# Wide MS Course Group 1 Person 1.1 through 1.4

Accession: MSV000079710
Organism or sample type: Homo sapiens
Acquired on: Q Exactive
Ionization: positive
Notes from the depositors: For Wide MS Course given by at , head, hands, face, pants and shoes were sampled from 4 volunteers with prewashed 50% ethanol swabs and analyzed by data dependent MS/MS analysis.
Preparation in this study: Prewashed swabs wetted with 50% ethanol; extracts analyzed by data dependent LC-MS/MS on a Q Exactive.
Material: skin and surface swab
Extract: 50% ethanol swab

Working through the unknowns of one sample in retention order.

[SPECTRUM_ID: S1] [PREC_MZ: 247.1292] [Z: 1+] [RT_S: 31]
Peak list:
"118.0864","999" C5H12NO2+
"84.0449","479" C4H6NO+
"184.0968","359" C9H14NO3+ (CH5NO2 lost)
"230.1021","251" C10H16NO5+ (NH3 lost)
"247.1315","244" C10H19N2O5+ (precursor)
"130.0499","226" C5H8NO3+
"112.0759","113" C6H10NO+
"176.1181","92"
"115.0867","79" C5H11N2O+
"119.0899","78"
"169.0860","73" C9H13O3+ (CH6N2O2 lost)
"156.1018","72" C8H14NO2+ (C2H5NO3 lost)
"124.0869","65"
"173.0123","53"
ID: Tentatively aspartylleucine, CC(C)CC(NC(=O)C(N)CC(=O)O)C(=O)O or a related isomer (C10H18N2O5, [M+H]+). A better scan would help confirm this.
Structure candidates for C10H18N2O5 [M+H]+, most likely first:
aspartylleucine, CC(C)CC(NC(=O)C(N)CC(=O)O)C(=O)O: 0.36
Asp-Ile, CCC(C)C(NC(=O)C(N)CC(=O)O)C(=O)O: 0.04
other: 0.60

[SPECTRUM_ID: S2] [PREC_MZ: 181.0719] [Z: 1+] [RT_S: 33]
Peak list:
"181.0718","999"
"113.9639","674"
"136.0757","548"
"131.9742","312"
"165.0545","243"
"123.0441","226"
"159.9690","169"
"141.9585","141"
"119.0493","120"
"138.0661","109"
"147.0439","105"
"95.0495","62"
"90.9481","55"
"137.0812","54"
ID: Ion formula probably C7H9N4O2+.

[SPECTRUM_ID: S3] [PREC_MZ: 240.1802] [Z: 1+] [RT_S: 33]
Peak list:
"195.1226","999" C8H19O5+ (C2H7N lost)
"89.0602","460" C4H9O2+
"133.0859","280"
"196.1255","106"
"177.1126","51" C8H17O4+ (C2H9NO lost)
"151.0964","46" C6H15O4+ (*OCCOCCOCCO)
"107.0705","43" C4H11O3+ (*OCCOCCO)
"136.0757","40"
"182.0812","30"
"217.0161","26"
"90.0634","25"
"134.0891","23"
"113.9639","21"
ID: [M+NH4]+ of C10H22O5, probably 3,6,9,12-Tetraoxatetradecan-1-ol, CCOCCOCCOCCOCCO. Class: Organooxygen compounds.
Structure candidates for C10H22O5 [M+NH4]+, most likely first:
3,6,9,12-Tetraoxatetradecan-1-ol, CCOCCOCCOCCOCCO: 0.73
other: 0.27

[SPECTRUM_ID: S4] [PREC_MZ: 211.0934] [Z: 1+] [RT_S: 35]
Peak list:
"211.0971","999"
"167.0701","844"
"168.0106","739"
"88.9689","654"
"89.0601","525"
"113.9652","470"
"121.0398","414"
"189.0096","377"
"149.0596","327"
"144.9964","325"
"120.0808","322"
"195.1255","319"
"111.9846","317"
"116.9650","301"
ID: Small ions: 89.0601 C4H9O2+. Possible markers: 89.0601 (polyethylene glycol unit).

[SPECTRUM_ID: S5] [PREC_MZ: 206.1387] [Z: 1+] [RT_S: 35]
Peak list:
"120.0810","999" C8H10N+ (CH10O4 lost)
"76.0763","343" C3H10NO+
"166.0862","267"
"206.1383","262" C9H20NO4+ (precursor)
"188.1279","146" C9H18NO3+ (H2O lost)
"102.0554","106" C4H8NO2+ (*C(=O)NCCCO)
"170.1174","63" C9H16NO2+ (2 H2O lost)
"121.0844","55"
"149.0598","31"
"131.0491","29"
"103.0541","23"
"103.0756","23"
"146.0712","20"
ID: [M+H]+ of C9H19NO4, probably Dexpanthenol, CC(C)(CO)C(O)C(=O)NCCCO.
Structure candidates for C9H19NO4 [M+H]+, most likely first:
Dexpanthenol, CC(C)(CO)C(O)C(=O)NCCCO: 0.74
other: 0.26

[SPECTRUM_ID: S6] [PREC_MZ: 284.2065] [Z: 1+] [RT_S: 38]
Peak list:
"239.1487","999" C10H23O6+ (C2H7N lost)
"89.0602","624" C4H9O2+
"133.0859","582" C6H13O3+
"240.1524","125"
"177.1123","95"
"183.1126","88"
"156.0788","77"
"116.0708","63"
"110.0727","56"
"239.1253","50"
"267.1378","50"
"151.0981","49"
"86.0976","46"
"121.0410","45"
ID: [M+NH4]+ of C12H26O6; best candidate, uncertain: 3,6,9,12,15-Pentaoxaheptadecan-1-ol, CCOCCOCCOCCOCCOCCO. Class: Organooxygen compounds.
Structure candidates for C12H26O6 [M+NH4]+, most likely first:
3,6,9,12,15-Pentaoxaheptadecan-1-ol, CCOCCOCCOCCOCCOCCO: 0.52
other: 0.48

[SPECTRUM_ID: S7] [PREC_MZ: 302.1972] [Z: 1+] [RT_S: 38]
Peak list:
"151.0390","999" C8H7O3+
"86.0969","936" C5H12N+
"302.1959","797" C15H28NO5+ (precursor)
"102.0917","491" C5H12NO+
"123.0441","396" C7H7O2+
"202.1069","390" C9H16NO4+
"110.0715","252"
"116.0707","245" C5H10NO2+
"139.0389","240" C7H7O3+
"137.0596","198" C8H9O2+
"147.0439","189" C9H7O2+
"123.1168","155" C9H15+
"201.1229","154"
"185.1654","148"
ID: Ion formula probably C15H28NO5+. A better scan would help confirm this.
Structure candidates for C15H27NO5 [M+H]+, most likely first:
CC1(C)CC(OC(=O)CCC(=O)O)CC(C)(C)N1CCO: 0.44
other: 0.56

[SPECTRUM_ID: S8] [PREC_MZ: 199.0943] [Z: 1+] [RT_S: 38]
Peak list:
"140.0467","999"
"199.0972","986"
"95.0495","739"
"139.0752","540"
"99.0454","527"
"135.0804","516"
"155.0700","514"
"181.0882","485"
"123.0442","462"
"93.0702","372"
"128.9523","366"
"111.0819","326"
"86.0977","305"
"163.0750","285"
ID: Small ions: 155.0700 C8H11O3+, 123.0442 C7H7O2+.

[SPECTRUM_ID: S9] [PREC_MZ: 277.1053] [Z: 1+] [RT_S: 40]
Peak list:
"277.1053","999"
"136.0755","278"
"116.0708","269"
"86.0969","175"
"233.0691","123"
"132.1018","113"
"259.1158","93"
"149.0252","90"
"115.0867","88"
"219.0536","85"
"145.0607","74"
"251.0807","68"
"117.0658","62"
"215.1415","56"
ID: Small ions: 145.0607 C5H9N2O3+, 136.0755 C8H10NO+, 132.1018 C6H14NO2+, 117.0658 C4H9N2O2+, 116.0708 C5H10NO2+, 115.0867 C5H11N2O+, 86.0969 C5H12N+. Possible markers: 136.0755 (tyrosine immonium), 86.0969 (leucine or isoleucine immonium).

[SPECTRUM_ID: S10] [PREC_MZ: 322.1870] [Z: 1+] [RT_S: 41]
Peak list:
"192.0766","999" C9H10N3O2+
"277.0957","805"
"322.1877","625" C15H24N5O3+ (precursor)
"120.0807","585" C8H10N+
"175.1193","326" C6H15N4O2+
"86.0977","224"
"233.0728","207"
"106.0510","199"
"207.0557","143"
"278.1030","98"
"191.1197","96"
"153.0927","81"
"305.1636","77"
"143.1193","69"
ID: Ion formula probably C15H24N5O3+.

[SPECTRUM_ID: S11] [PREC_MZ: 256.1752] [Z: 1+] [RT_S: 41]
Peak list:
"89.0602","999" C4H9O2+ (*CCOCCO)
"239.1487","769" C10H23O6+ (NH3 lost)
"133.0859","631" C6H13O3+ (*CCOCCOCCO)
"240.1523","130"
"177.1121","86" C8H17O4+ (*CCOCCOCCOCCO)
"151.0963","68" C6H15O4+ (*OCCOCCOCCO)
"134.0909","52"
"90.0635","49"
"215.0622","45"
"195.1250","44"
"113.9650","42"
"239.1260","39"
"86.0977","38"
"104.1083","38"
ID: [M+NH4]+ of C10H22O6, probably pentaethylene glycol, OCCOCCOCCOCCOCCO. Class: Organooxygen compounds.
Structure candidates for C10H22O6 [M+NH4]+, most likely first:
pentaethylene glycol, OCCOCCOCCOCCOCCO: 0.88
other: 0.12

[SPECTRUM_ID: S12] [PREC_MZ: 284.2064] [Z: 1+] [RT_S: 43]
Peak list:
"239.1487","999" C10H23O6+ (C2H7N lost)
"89.0602","588" C4H9O2+
"133.0859","529" C6H13O3+
"240.1519","140"
"177.1119","92"
"183.1127","69"
"151.0963","47" C6H15O4+
"134.0892","41"
"195.1224","40" C8H19O5+ (C4H11NO lost)
"90.0635","31"
"284.2064","22" C12H30NO6+ (precursor)
ID: [M+NH4]+ of C12H26O6; best candidate, uncertain: 3,6,9,12,15-Pentaoxaheptadecan-1-ol, CCOCCOCCOCCOCCOCCO. Class: Organooxygen compounds.
Structure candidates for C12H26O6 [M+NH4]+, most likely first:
3,6,9,12,15-Pentaoxaheptadecan-1-ol, CCOCCOCCOCCOCCOCCO: 0.55
other: 0.45

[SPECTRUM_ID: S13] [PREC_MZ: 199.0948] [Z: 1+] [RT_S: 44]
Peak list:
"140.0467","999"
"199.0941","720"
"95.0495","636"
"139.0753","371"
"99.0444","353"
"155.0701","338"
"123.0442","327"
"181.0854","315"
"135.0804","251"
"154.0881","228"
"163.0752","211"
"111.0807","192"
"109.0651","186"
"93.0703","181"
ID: Neutral losses: H2O to 181.0854, 2 H2O to 163.0752. Small ions: 155.0701 C8H11O3+, 135.0804 C9H11O+, 123.0442 C7H7O2+, 111.0807 C7H11O+, 109.0651 C7H9O+.

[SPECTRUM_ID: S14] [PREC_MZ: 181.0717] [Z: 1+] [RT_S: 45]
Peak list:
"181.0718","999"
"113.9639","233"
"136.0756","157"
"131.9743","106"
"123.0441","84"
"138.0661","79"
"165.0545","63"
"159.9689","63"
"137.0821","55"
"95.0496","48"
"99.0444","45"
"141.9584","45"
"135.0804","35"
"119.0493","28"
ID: Ion formula probably C7H9N4O2+.

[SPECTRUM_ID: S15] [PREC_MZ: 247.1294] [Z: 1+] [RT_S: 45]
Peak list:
"86.0969","999" C5H12N+
"132.1019","835" C6H14NO2+
"201.1232","772" C9H17N2O3+ (CH2O2 lost)
"88.0398","463" C3H6NO2+
"212.0914","262" C10H14NO4+ (H2O + NH3 lost)
"166.0862","258" C9H12NO2+ (CH7NO3 lost)
"141.1021","248" C7H13N2O+
"247.1329","232"
"187.1079","193" C8H15N2O3+ (C2H4O2 lost)
"215.0887","169"
"183.1127","164" C9H15N2O2+ (CH2O2 + H2O lost)
"229.1179","118" C10H17N2O4+ (H2O lost)
"184.0968","113" C9H14NO3+ (CH5NO2 lost)
"118.0864","112" C5H12NO2+
ID: C10H19N2O5+; most likely C10H18N2O5 as [M+H]+. No structure assigned. Class: Carboxylic acids and derivatives.
Structure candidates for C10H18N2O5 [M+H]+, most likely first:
aspartylleucine, CC(C)CC(NC(=O)C(N)CC(=O)O)C(=O)O: 0.30
Asp-Ile, CCC(C)C(NC(=O)C(N)CC(=O)O)C(=O)O: 0.23
other: 0.47

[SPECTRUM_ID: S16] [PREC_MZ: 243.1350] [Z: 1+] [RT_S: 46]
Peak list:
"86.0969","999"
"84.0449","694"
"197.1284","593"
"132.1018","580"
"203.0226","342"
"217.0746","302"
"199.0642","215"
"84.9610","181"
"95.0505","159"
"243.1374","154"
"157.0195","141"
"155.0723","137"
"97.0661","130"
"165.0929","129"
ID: Small ions: 132.1018 C6H14NO2+, 86.0969 C5H12N+, 84.0449 C4H6NO+. Possible markers: 86.0969 (leucine or isoleucine immonium), 84.0449 (glutamate or glutamine fragment).

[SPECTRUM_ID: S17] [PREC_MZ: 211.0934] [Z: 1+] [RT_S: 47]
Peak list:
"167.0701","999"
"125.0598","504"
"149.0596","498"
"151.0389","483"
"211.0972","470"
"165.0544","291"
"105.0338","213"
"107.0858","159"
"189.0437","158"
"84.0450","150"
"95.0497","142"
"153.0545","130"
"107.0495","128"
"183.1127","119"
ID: Ion formula probably C9H16NaO4+. This spectrum alone may not be enough to confirm it.

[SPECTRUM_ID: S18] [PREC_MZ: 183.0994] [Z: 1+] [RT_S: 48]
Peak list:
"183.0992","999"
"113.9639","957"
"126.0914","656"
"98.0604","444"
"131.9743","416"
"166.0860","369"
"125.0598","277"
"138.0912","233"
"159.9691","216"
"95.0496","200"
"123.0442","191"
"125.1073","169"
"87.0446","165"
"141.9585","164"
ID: Composition C6H11N6O+; not identified further.

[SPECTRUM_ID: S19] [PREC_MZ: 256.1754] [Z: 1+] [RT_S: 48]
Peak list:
"89.0602","999" C4H9O2+ (*CCOCCO)
"239.1486","756" C10H23O6+ (NH3 lost)
"133.0860","712" C6H13O3+ (*CCOCCOCCO)
"240.1518","123"
"177.1119","97" C8H17O4+ (*CCOCCOCCOCCO)
"151.0969","60" C6H15O4+ (*OCCOCCOCCO)
"90.0643","54"
"95.0505","50"
"99.0453","49"
"134.0909","48"
"179.1090","45"
"195.1256","41"
"84.0456","40"
"215.0623","39"
ID: [M+NH4]+ of C10H22O6, probably pentaethylene glycol, OCCOCCOCCOCCOCCO.
Structure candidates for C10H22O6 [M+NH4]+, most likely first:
pentaethylene glycol, OCCOCCOCCOCCOCCO: 0.88
other: 0.12

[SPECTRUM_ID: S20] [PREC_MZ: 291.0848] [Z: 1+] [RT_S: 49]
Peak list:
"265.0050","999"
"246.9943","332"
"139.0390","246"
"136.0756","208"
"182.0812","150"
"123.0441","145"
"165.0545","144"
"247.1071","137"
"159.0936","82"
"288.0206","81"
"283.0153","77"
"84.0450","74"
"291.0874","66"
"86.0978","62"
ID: Composition C15H15O6+; not identified further. A better scan would help confirm this. Some main peaks are unassigned, so the spectrum may be mixed.

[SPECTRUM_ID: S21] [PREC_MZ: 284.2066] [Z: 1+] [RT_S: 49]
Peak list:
"239.1486","999" C10H23O6+ (C2H7N lost)
"89.0602","623" C4H9O2+
"133.0859","553" C6H13O3+
"240.1521","148"
"177.1120","102"
"151.0965","48" C6H15O4+
"195.1225","38"
"134.0892","35"
"90.0635","32"
"284.2062","23" C12H30NO6+ (precursor)
"110.0716","21"
ID: [M+NH4]+ of C12H26O6; best candidate, uncertain: 3,6,9,12,15-Pentaoxaheptadecan-1-ol, CCOCCOCCOCCOCCOCCO.
Structure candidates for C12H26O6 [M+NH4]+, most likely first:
3,6,9,12,15-Pentaoxaheptadecan-1-ol, CCOCCOCCOCCOCCOCCO: 0.55
other: 0.45

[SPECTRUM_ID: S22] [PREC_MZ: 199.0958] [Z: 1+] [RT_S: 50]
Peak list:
"140.0467","999" C7H8O3+•
"95.0496","778" C6H7O+
"123.0442","576" C7H7O2+ (C3H8O2 lost)
"139.0753","464" C8H11O2+ (C2H4O2 lost)
"181.0881","371"
"155.0701","351" C8H11O3+ (C2H4O lost)
"135.0804","328" C9H11O+ (CH2O2 + H2O lost)
"99.0444","325" C5H7O2+
"199.0944","307" C10H15O4+ (precursor)
"163.0753","282" C10H11O2+ (2 H2O lost)
"93.0702","266" C7H9+
"153.0910","215" C9H13O2+ (CH2O2 lost)
"109.0651","204" C7H9O+ (C3H6O3 lost)
"97.0651","201" C6H9O+
ID: C10H15O4+; most likely C10H14O4 as [M+H]+. No structure assigned. A better scan would help confirm this.

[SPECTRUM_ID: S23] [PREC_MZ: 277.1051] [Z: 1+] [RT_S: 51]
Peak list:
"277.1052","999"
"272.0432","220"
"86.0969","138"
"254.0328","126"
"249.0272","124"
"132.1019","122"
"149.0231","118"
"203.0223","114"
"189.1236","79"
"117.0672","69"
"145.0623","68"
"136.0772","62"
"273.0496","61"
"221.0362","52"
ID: Neutral losses: C5H8O4 to 145.0623. Small ions: 132.1019 C6H14NO2+, 86.0969 C5H12N+. Possible markers: 86.0969 (leucine or isoleucine immonium).

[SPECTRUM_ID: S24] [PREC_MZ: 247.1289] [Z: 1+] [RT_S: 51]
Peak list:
"86.0969","999" C5H12N+
"201.1232","776" C9H17N2O3+ (CH2O2 lost)
"132.1020","588" C6H14NO2+
"124.0872","317"
"118.0865","247" C5H12NO2+
"247.1315","219" C10H19N2O5+ (precursor)
"115.0881","183"
"167.1065","160"
"155.1084","145"
"184.0989","128"
"99.0453","127"
"88.0407","125"
"116.0722","118"
"202.1298","99"
ID: C10H19N2O5+; most likely C10H18N2O5 as [M+H]+. No structure assigned. Class: Carboxylic acids and derivatives. A better scan would help confirm this.
Structure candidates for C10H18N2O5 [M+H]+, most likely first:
gamma-glutamylvaline, CC(C)C(NC(=O)CCC(N)C(=O)O)C(=O)O: 0.19
2-amino-5-[[(1S)-1-carboxybutyl]amino]-5-oxopentanoic acid, CCCC(NC(=O)CCC(N)C(=O)O)C(=O)O: 0.11
aspartylleucine, CC(C)CC(NC(=O)C(N)CC(=O)O)C(=O)O: 0.05
other: 0.65

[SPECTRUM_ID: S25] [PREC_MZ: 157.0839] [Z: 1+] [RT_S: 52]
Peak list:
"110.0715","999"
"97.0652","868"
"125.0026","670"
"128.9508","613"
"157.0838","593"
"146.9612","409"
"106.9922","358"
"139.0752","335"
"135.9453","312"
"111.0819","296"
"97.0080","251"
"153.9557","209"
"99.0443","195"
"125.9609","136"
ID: Ion formula probably C6H14NaO3+. This spectrum alone may not be enough to confirm it.

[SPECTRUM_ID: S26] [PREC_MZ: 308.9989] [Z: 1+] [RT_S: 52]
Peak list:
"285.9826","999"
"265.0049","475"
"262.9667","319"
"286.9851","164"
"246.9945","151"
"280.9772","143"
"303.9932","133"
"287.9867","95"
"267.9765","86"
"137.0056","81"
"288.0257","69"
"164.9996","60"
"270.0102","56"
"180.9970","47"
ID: Reads as iron adduct ion (FeC11H13N2O3S+).

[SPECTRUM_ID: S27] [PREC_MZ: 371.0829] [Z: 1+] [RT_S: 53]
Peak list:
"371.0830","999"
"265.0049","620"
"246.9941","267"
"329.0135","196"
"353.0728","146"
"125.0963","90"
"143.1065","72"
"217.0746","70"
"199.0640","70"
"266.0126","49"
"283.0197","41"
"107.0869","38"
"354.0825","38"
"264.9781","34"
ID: Neutral losses: H2O to 353.0728. Small ions: 143.1065 C8H15O2+.

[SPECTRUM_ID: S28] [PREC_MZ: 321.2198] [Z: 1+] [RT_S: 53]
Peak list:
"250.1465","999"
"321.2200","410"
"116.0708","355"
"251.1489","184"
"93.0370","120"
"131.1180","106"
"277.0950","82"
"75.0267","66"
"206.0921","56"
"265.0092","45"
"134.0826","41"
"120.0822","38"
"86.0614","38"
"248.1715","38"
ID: Small ions: 131.1180 C6H15N2O+, 116.0708 C5H10NO2+.

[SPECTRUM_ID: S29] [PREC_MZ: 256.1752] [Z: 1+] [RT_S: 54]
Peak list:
"89.0602","999" C4H9O2+ (*CCOCCO)
"239.1485","786" C10H23O6+ (NH3 lost)
"133.0859","625" C6H13O3+ (*CCOCCOCCO)
"240.1559","116"
"177.1124","92" C8H17O4+ (*CCOCCOCCOCCO)
"253.0123","72"
"134.0908","63"
"111.0819","43"
"151.0983","43"
"109.0663","40"
"239.1136","40"
"81.0709","39"
"154.0338","38"
"228.1846","36"
ID: [M+NH4]+ of C10H22O6, probably pentaethylene glycol, OCCOCCOCCOCCOCCO. Class: Organooxygen compounds.
Structure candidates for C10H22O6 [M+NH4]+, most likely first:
pentaethylene glycol, OCCOCCOCCOCCOCCO: 0.88
other: 0.12
